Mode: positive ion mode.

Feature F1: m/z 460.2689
416.212:3 415.254:1 415.212:5[C24H31O6+ loss of C2H7N] 363.196:4[C24H27O3+ loss of C2H11NO3] 329.101:2 291.116:2 282.142:2 281.135:4 220.170:1 211.110:6[C15H15O+] 173.095:1 160.118:5 155.012:4 136.083:6 135.115:4 135.080:40[C9H11O+] 133.086:3 133.065:10[C9H9O+] 129.056:9 120.089:20 119.085:100[C9H11+] 107.086:2 99.043:6 91.054:2 87.044:6[C4H7O2+] 83.049:5[C5H7O+] 77.039:5[C6H5+] 69.034:2 61.027:3 58.037:2
Identity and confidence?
Tentative composition C26H38NO6+. This scan alone may not settle the call. tR 16.5 min.

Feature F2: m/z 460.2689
311.293:4 278.858:4 256.211:4 239.154:2 211.096:2 136.083:3 135.080:26[C9H11O+] 124.111:2 120.088:14 119.085:100[C9H11+] 111.044:16[C6H7O2+] 108.091:7 107.085:50[C8H11+] 105.070:7[C8H9+] 91.054:6[C7H7+] 88.094:7 85.101:4[C6H13+] 81.030:2 80.946:5 75.033:4 73.029:10[C3H5O2+] 72.045:3 69.033:31[C4H5O+] 65.039:5[C5H5+] 55.055:5[C4H7+]
Best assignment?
Tentative composition C26H38NO6+. This scan alone may not settle the call. tR 16.5 min.

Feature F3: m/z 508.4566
493.908:4 493.429:2 436.389:11 328.292:4 297.248:1 294.979:5 288.122:7 272.791:1 254.193:3 216.173:10 186.105:3 174.130:3 119.047:9 101.095:6 96.055:2 89.057:2 85.102:9 76.935:3 73.065:4 71.085:8[C5H11+] 70.063:3 57.070:100[C4H9+] 55.054:3
What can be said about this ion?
Likely formula C28H58O6 ([M+NH4]+, ion C28H62NO6+). Likely class: Organooxygen compounds. This scan alone may not settle the call. tR 16.5 min.
Candidates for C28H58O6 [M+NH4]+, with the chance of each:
CCCCCCCCCCCCCCOCCOCCOCCOCCOCCOCCCC (in silico) 9%
2-[2-[2-[2-(2-octadecoxyethoxy)ethoxy]ethoxy]ethoxy]ethanol, CCCCCCCCCCCCCCCCCCOCCOCCOCCOCCOCCO 7%
CCCCCCCCCCCCOCCOCCOCCOCCOCCOCCCCCC 3%
none of these 81%

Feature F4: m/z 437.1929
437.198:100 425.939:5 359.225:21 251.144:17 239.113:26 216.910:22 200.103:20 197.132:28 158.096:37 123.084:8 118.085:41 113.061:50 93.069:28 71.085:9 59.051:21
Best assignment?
Fragments with one fitting formula: 158.096 C11H12N+, 71.085 C5H11+. No formula scored well. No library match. tR 16.6 min.

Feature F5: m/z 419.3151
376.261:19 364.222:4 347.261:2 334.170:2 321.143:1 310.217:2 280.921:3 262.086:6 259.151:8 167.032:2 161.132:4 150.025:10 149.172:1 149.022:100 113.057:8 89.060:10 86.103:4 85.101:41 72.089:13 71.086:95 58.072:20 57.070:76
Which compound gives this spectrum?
Fragments with one fitting formula: 85.101 C6H13+, 71.086 C5H11+, 57.070 C4H9+. No formula scored well. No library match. tR 16.6 min.

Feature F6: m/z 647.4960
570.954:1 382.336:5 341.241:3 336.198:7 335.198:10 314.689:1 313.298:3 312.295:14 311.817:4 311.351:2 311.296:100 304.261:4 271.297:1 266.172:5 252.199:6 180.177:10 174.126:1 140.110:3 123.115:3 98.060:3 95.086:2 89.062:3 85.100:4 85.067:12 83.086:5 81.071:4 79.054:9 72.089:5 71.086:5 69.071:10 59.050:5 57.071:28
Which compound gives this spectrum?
Tentative composition C36H68N2NaO6+. This scan alone may not settle the call. tR 16.6 min.

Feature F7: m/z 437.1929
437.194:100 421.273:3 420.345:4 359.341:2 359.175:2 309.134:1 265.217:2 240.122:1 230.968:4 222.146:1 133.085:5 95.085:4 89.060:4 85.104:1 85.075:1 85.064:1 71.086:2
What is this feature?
Tentative composition C24H30NaO6+. This scan alone may not settle the call. tR 16.6 min.

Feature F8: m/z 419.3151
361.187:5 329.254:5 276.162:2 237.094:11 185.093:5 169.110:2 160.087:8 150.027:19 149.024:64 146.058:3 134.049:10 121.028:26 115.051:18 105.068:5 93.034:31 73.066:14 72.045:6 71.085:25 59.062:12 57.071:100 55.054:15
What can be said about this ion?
Ion formula C26H43O4+; adduct and structure open. This scan alone may not settle the call. tR 16.6 min.

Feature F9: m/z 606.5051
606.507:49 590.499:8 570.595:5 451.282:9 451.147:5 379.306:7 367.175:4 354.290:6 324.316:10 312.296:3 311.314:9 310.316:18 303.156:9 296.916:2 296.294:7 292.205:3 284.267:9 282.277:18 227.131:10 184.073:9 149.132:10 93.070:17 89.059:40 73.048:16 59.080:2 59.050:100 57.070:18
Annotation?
Fragments with one fitting formula: 149.132 C11H17+, 89.059 C4H9O2+, 57.070 C4H9+. No formula scored well. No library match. tR 16.6 min.

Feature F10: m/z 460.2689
415.209:9 398.201:1 341.117:2 320.256:2 319.279:2 293.114:1 281.138:2 250.187:1 200.128:1 185.118:3 136.084:7 135.081:29[C9H11O+] 133.065:2 129.054:4[C6H9O3+] 120.089:13 119.086:100[C9H11+] 111.118:1 111.045:4 87.045:5[C4H7O2+] 83.049:5[C5H7O+] 71.086:4 69.071:2 61.029:3
Annotation?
Tentative composition C26H38NO6+. This scan alone may not settle the call. tR 16.6 min.

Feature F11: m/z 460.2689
390.254:3 235.096:2 201.102:2 181.176:2 145.102:3 136.085:2 135.082:18 133.064:2 129.057:1 120.149:2 120.089:5 119.086:100[C9H11+] 107.108:2 107.086:13[C8H11+] 99.045:3 91.054:3 87.043:4 85.029:2 83.050:8[C5H7O+] 69.071:2 69.034:7[C4H5O+]
What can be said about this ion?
Tentative composition C26H38NO6+. This scan alone may not settle the call. tR 16.6 min.

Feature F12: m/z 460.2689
374.280:2 290.282:3 203.107:6 160.090:9 135.083:4 133.067:2 120.089:16 119.086:100[C9H11+] 115.054:3 108.088:5 107.086:90[C8H11+] 105.070:6[C8H9+] 103.054:2 99.047:2 92.056:2 91.055:13[C7H7+] 83.049:9[C5H7O+] 79.056:1 71.049:7[C4H7O+] 69.034:10[C4H5O+] 65.038:3 61.027:9 57.033:10[C3H5O+] 55.055:16 55.018:6[C3H3O+]
Annotation?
Tentative composition C26H38NO6+. This scan alone may not settle the call. tR 16.6 min.

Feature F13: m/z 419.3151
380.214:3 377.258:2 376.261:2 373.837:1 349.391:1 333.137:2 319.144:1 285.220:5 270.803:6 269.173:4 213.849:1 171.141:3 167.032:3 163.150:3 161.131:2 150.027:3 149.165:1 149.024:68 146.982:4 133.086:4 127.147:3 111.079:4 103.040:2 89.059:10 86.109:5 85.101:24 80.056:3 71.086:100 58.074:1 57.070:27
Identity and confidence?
Fragments with one fitting formula: 89.059 C4H9O2+, 85.101 C6H13+. No formula scored well. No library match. tR 16.6 min.

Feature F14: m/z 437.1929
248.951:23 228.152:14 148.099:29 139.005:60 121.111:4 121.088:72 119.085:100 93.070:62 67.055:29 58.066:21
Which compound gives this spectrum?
Tentative composition C24H30NaO6+. This scan alone may not settle the call. Much of the strong signal is not assigned to this ion. tR 16.6 min.

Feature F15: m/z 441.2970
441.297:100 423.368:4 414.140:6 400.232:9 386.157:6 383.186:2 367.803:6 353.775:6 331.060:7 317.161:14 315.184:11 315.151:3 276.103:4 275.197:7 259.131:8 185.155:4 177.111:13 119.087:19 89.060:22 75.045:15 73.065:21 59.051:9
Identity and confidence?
Tentative composition C26H42NaO4+. This scan alone may not settle the call. tR 16.6 min.

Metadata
Species: Tolypocladium inflatum
Instrument: 6545 Q-TOF LC/MS
Preparation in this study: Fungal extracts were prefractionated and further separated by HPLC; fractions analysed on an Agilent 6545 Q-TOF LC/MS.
Study design: Prefractions and HPLC fractions from four Tolypocladium fungal species were analysed by LC-MS and molecular networking to find peptaibols and related peptides such as tolypocladamide. The runs include methanol blanks and successive fractionation steps of T. inflatum.
Study: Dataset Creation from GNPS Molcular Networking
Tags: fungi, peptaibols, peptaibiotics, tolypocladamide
